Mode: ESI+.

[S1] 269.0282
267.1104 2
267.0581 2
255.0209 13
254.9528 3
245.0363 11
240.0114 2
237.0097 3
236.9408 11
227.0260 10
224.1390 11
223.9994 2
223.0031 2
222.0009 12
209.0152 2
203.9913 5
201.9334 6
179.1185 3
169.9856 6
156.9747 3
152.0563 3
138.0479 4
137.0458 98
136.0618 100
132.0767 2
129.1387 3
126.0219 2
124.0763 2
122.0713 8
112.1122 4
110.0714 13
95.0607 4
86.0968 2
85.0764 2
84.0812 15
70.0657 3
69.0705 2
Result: No confident formula. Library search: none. Retention time: 0.3 min.

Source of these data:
Source: Mus musculus
MS platform: Q Exactive
Study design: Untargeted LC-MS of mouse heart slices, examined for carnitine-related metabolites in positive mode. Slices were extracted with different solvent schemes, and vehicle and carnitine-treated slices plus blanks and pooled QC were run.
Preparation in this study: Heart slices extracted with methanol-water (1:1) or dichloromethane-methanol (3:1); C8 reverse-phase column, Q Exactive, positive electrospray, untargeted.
Method: C8 column, positive mode, Q Exactive
Extract: methanol-water (1:1)
Latitude and longitude as deposited: 35.19 N, 97.44 W
Material: heart slices
Title: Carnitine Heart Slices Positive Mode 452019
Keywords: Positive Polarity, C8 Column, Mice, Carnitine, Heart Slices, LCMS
